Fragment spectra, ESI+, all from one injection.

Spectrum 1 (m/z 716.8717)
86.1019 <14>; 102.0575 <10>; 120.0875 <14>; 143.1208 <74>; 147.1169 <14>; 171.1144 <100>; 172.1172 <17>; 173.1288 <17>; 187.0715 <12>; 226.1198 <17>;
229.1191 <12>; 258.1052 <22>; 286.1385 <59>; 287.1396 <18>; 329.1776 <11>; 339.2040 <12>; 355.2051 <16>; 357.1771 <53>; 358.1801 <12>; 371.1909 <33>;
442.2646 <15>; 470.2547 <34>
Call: Fragments with one fitting formula: 173.1288 C8H17N2O2+, 147.1169 C11H15+. RT 4.3 min.

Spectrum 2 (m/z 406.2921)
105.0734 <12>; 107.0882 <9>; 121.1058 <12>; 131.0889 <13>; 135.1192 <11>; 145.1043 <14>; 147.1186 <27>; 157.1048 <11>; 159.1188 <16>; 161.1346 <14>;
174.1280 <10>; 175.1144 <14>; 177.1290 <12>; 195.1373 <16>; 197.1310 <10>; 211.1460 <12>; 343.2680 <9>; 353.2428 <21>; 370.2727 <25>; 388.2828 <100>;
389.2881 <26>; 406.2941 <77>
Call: Composition C24H40NO4+; not identified further. A better scan would help confirm this. RT 4.4 min.

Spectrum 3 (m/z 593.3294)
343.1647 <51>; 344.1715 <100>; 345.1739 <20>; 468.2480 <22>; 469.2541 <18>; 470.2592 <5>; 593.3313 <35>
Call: Ion C33H45N4O6+, likely [M+H]+ of C33H44N4O6; structure open. RT 4.4 min.

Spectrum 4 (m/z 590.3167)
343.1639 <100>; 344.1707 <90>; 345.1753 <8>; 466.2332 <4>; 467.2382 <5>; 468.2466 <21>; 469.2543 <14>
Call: Best ion formula, uncertain: C30H50NNaO7P+. This spectrum alone may not be enough to confirm it. RT 4.4 min.

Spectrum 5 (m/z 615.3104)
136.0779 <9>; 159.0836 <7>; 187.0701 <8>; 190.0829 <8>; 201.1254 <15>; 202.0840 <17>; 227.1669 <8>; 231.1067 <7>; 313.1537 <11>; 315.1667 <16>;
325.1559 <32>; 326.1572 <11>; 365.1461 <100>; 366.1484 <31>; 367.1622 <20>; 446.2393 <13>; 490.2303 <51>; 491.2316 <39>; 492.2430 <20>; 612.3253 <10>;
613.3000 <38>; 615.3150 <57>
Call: [M+Na]+ of C33H44N4O6; best candidate, uncertain: Urobilinogen, CCC1=C(C)C(Cc2[nH]c(Cc3[nH]c(CC4NC(=O)C(C)=C4CC)c(C)c3CCC(=O)O)c(CCC(=O)O)c2C)NC1=O. Class: Tetrapyrroles and derivatives. Estimated probability 0.58. RT 4.5 min.
Annotated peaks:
615.3150: precursor
492.2430: C32H32N2O3+•
490.2303: C26H33N3NaO5+
446.2393: C22H35N2NaO6+•
315.1667: C13H23N4O5+
231.1067: C6H16N4NaO4+
202.0840: C10H13NNaO2+
201.1254: C12H18NaO+
190.0829: C6H12N3O4+
187.0701: C5H12N2NaO4+
Candidates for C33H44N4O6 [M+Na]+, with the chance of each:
Urobilinogen, CCC1=C(C)C(Cc2[nH]c(Cc3[nH]c(CC4NC(=O)C(C)=C4CC)c(C)c3CCC(=O)O)c(CCC(=O)O)c2C)NC1=O, p=0.58
CCC1=C(C)C(Cc2[nH]c(Cc3[nH]c(CC4NC(=O)C(CC)=C4C)c(C)c3CCC(=O)O)c(CCC(=O)O)c2C)NC1=O, p=0.05
other, p=0.37

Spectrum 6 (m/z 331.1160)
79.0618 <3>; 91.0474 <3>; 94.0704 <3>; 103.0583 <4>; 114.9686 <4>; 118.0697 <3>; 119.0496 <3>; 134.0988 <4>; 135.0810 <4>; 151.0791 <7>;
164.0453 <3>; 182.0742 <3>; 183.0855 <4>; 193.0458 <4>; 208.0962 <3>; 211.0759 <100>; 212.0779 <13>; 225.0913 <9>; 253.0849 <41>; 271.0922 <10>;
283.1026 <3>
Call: Best ion formula, uncertain: C18H19O6+. Another ion of the same compound would help confirm this. Estimated probability 0.58. RT 4.5 min.
Annotated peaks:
225.0913: C15H13O2+
211.0759: C14H11O2+

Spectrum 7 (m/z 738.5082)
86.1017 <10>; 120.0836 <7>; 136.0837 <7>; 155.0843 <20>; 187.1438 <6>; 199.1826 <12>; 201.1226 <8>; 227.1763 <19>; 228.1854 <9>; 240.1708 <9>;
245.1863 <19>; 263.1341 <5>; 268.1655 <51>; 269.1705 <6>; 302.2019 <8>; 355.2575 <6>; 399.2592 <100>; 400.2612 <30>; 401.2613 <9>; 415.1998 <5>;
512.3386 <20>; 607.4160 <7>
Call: Ion C37H68N7O8+, likely [M+H]+ of C37H67N7O8; structure open. Estimated probability 0.82. RT 4.6 min.
Annotated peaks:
607.4160: C31H55N6O6+
268.1655: C13H22N3O3+
245.1863: C12H25N2O3+
240.1708: C12H22N3O2+
227.1763: C12H23N2O2+
187.1438: C9H19N2O2+

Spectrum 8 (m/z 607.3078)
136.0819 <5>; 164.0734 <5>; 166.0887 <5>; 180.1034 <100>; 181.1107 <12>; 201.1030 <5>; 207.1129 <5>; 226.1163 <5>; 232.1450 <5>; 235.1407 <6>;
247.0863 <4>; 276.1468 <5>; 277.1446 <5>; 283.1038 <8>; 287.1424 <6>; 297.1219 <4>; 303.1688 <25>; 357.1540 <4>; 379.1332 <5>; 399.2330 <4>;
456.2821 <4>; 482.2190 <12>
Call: Best ion formula, uncertain: C33H43N4O7+. A better scan would help confirm this. RT 4.7 min.

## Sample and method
Organism or sample type: Mus musculus
MS platform: maXis 4G
Sample: extract: methanol-water (7:3); material: caecum; treatment: PLT bile acid gavage
Project: Bile acids gavage experiment
